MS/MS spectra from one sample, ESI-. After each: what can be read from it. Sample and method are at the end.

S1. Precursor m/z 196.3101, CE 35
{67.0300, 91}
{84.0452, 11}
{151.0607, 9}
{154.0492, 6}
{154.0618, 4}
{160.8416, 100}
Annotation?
Reads as inorganic or metal-containing ion. This scan alone may not settle the call. Retention time: 2.7 min.

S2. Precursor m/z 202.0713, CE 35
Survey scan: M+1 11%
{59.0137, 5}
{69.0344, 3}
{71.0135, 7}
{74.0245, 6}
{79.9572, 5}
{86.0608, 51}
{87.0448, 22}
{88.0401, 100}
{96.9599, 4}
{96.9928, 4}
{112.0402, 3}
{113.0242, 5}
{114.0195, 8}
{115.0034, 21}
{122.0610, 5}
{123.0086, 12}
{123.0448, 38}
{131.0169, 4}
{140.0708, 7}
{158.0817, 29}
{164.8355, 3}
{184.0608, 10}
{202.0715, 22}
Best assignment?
Tentatively 2-(butanoylamino)butanedioic acid, CCCC(=O)NC(CC(=O)O)C(=O)O or a related isomer (C8H13NO5, [M-H]-). Class: Carboxylic acids and derivatives. Retention time: 2.8 min.
Possible structures for C8H13NO5 [M-H]- (probability): 2-(butanoylamino)butanedioic acid, CCCC(=O)NC(CC(=O)O)C(=O)O: 0.42; something else: 0.58
Fragment ions: 202.0715 precursor; 184.0608 C8H10NO4- (loss of H2O); 158.0817 C7H12NO3- (loss of CO2); 140.0708 C7H10NO2- (loss of CH2O3); 123.0448 C7H7O2- (loss of CH5NO3); 122.0610 C7H8NO- (loss of CH4O4); 115.0034 C4H3O4- (loss of C4H9NO); 114.0195 C4H4NO3- (loss of C4H8O2); 113.0242 C5H5O3- (loss of C3H7NO2); 88.0401 C3H6NO2-; 87.0448 C4H7O2-; 86.0608 C4H8NO-; 74.0245 C2H4NO2-; 71.0135 C3H3O2-; 59.0137 C2H3O2-

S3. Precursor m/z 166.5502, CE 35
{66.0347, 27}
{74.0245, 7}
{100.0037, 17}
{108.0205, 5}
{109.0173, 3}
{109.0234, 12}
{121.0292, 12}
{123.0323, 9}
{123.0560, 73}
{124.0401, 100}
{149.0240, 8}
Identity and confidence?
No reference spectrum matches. No formula scored well. Retention time: 2.8 min.

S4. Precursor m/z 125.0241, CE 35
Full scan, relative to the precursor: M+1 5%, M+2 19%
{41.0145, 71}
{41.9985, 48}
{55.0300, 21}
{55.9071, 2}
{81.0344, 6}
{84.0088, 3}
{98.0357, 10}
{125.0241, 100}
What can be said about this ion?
The ion is C6H5O3-. Possibly formed in the source. Much of the strong signal is not assigned to this ion. Retention time: 2.9 min.

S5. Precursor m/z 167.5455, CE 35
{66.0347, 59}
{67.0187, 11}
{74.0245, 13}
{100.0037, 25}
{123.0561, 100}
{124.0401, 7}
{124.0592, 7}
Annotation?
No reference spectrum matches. No formula scored well. Retention time: 2.9 min.

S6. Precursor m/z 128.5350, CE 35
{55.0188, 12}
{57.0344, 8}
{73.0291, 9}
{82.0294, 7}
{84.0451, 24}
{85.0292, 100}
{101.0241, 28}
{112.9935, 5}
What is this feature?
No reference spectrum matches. No formula scored well. Retention time: 2.9 min.

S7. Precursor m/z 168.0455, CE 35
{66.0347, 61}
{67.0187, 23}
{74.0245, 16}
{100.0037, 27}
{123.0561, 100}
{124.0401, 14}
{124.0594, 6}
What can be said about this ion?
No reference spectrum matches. No formula scored well. By mass alone: 74.0245 C2H4NO2-. Retention time: 2.9 min.

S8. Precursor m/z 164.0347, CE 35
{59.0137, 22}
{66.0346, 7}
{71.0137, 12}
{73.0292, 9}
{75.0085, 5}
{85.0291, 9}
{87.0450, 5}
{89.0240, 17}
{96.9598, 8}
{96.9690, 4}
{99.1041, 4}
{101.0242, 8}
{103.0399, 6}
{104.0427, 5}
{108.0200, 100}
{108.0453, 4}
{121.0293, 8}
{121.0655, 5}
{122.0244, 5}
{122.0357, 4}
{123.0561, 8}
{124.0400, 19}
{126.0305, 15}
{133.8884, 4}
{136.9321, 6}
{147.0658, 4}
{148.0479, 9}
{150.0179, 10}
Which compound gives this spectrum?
Tentative composition C8H6NO3-. Much of the strong signal is not assigned to this ion. Retention time: 2.9 min.

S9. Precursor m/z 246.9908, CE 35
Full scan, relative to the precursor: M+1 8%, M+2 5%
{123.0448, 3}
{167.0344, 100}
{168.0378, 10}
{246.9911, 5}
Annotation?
[M-H]- of C8H8O7S; probably vanillic acid sulfateacid lactone, COc1cc(C(=O)O)ccc1OS(=O)(=O)O or a near isomer. Class: Benzene and substituted derivatives. Retention time: 3.0 min.
Possible structures for C8H8O7S [M-H]- (probability): vanillic acid sulfateacid lactone, COc1cc(C(=O)O)ccc1OS(=O)(=O)O: 0.22; 4-methoxy-3-(sulfooxy)benzoic acid, COc1ccc(C(=O)O)cc1OS(=O)(=O)O: 0.10; something else: 0.68
Fragment ions: 246.9911 precursor; 167.0344 C8H7O4- (loss of SO3)

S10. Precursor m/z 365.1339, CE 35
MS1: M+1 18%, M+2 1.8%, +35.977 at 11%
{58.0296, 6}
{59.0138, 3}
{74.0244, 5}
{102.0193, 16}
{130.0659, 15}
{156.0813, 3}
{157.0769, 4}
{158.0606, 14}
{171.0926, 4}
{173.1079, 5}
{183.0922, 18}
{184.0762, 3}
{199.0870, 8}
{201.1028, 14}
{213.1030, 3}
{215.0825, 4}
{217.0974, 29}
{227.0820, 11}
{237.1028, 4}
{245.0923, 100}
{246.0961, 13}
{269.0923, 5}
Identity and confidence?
Tentatively Tryptophan 2-C-mannoside, NC(Cc1c(C2OC(CO)C(O)C(O)C2O)[nH]c2ccccc12)C(=O)O or a related isomer (C17H22N2O7, [M-H]-). Retention time: 3.0 min.
Possible structures for C17H22N2O7 [M-H]- (probability): Tryptophan 2-C-mannoside, NC(Cc1c(C2OC(CO)C(O)C(O)C2O)[nH]c2ccccc12)C(=O)O: 0.39; O=C(O)C1Cc2c([nH]c3ccccc23)C(C(O)C(O)C(O)C(O)CO)N1: 0.13; something else: 0.48
Fragment ions: 269.0923 C15H13N2O3- (loss of C2H8O4); 245.0923 C13H13N2O3-; 237.1028 C15H13N2O-; 227.0820 C13H11N2O2-; 217.0974 C12H13N2O2-; 215.0825 C12H11N2O2-; 201.1028 C12H13N2O-; 199.0870 C12H11N2O-; 183.0922 C12H11N2-; 173.1079 C11H13N2-; 158.0606 C10H8NO-; 130.0659 C9H8N-; 102.0193 C3H4NO3-; 74.0244 C2H4NO2-; 58.0296 C2H4NO-

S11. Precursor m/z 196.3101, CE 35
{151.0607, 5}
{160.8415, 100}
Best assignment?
Reads as inorganic or metal-containing ion. This scan alone may not settle the call. Retention time: 3.1 min.

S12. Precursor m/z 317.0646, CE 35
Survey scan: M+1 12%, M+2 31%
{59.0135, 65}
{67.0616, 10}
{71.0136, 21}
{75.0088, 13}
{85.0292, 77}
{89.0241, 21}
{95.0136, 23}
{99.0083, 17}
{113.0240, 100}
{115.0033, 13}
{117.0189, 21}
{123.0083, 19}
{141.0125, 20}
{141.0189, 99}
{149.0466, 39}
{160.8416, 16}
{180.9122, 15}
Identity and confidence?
Tentative composition C16H13O7-. Retention time: 3.2 min.
Fragment ions: 141.0189 C6H5O4-; 117.0189 C4H5O4-; 115.0033 C4H3O4-; 113.0240 C5H5O3-; 99.0083 C4H3O3-; 95.0136 C5H3O2-; 89.0241 C3H5O3-; 85.0292 C4H5O2-; 75.0088 C2H3O3-; 71.0136 C3H3O2-; 59.0135 C2H3O2-

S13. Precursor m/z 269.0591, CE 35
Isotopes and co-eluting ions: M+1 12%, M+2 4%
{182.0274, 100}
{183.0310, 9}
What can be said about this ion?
Likely formula C11H14N2O4S ([M-H]-, ion C11H13N2O4S-). Class: Carboxylic acids and derivatives. Retention time: 3.3 min.
Possible structures for C11H14N2O4S [M-H]- (probability): 3-(Cystein-S-yl)paracetamol, CC(=O)Nc1ccc(O)c(SCC(N)C(=O)O)c1: 0.46; CC(=O)Nc1ccc(O)cc1SCC(N)C(=O)O: 0.03; something else: 0.51
Fragment ions: 182.0274 C8H8NO2S- (loss of C3H5NO2)

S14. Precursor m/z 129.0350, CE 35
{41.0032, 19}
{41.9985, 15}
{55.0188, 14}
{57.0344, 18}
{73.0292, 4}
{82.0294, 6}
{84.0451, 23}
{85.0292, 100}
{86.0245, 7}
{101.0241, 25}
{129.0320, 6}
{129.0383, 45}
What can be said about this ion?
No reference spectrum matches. No formula scored well. Retention time: 3.3 min.

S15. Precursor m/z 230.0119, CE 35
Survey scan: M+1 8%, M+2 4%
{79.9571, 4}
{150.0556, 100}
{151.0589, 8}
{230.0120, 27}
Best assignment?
Likely Paracetamol sulfate, CC(=O)Nc1ccc(OS(=O)(=O)O)cc1 (C8H9NO5S, [M-H]-). Retention time: 3.4 min.
Possible structures for C8H9NO5S [M-H]- (probability): Paracetamol sulfate, CC(=O)Nc1ccc(OS(=O)(=O)O)cc1: 0.86; something else: 0.14
Fragment ions: 230.0120 precursor; 150.0556 C8H8NO2- (*Oc1ccc(NC(C)=O)cc1)

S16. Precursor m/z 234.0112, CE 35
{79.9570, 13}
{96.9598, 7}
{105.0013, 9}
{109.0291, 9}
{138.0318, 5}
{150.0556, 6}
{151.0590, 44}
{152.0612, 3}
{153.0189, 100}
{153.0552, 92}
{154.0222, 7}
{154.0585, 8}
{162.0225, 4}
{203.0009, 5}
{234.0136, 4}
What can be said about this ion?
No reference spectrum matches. No formula scored well. The spectrum may be mixed. Retention time: 3.5 min.

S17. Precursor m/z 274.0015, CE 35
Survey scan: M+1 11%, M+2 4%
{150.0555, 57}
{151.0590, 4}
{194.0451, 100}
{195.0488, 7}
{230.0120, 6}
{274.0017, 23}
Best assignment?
[M-H]- of C9H9NO7S; probably 4-Hydroxyhippuric acid sulfate, O=C(O)CNC(=O)c1cccc(OS(=O)(=O)O)c1 or a near isomer. Class: Carboxylic acids and derivatives. Retention time: 3.6 min.
Possible structures for C9H9NO7S [M-H]- (probability): 4-Hydroxyhippuric acid sulfate, O=C(O)CNC(=O)c1cccc(OS(=O)(=O)O)c1: 0.47; something else: 0.53
Fragment ions: 274.0017 precursor; 230.0120 C8H8NO5S- (loss of CO2); 194.0451 C9H8NO4- (loss of SO3); 150.0555 C8H8NO2-

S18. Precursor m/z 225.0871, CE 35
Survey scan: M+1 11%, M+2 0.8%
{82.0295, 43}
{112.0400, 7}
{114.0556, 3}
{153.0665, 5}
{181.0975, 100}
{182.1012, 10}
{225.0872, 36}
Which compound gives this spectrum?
[M-H]- of C10H14N2O4; probably PyroGlu-Pro, O=C1CCC(C(=O)N2CCCC2C(=O)O)N1 or a near isomer. Class: Carboxylic acids and derivatives. Retention time: 3.7 min.
Possible structures for C10H14N2O4 [M-H]- (probability): PyroGlu-Pro, O=C1CCC(C(=O)N2CCCC2C(=O)O)N1: 0.85; CC1NC(C(=O)N2CCCC2C(=O)O)=CO1: 0.05; something else: 0.10
Fragment ions: 225.0872 precursor; 181.0975 C9H13N2O2- (loss of CO2); 153.0665 C7H9N2O2- (loss of C3H4O2); 112.0400 C5H6NO2-; 82.0295 C4H4NO-

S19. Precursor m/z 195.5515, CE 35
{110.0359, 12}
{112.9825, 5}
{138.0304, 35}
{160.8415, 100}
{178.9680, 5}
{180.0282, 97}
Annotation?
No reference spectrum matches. No formula scored well. Retention time: 3.8 min.

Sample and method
MS platform: Thermo Orbitrap Exploris 480
Run type: pooled QC
Sample: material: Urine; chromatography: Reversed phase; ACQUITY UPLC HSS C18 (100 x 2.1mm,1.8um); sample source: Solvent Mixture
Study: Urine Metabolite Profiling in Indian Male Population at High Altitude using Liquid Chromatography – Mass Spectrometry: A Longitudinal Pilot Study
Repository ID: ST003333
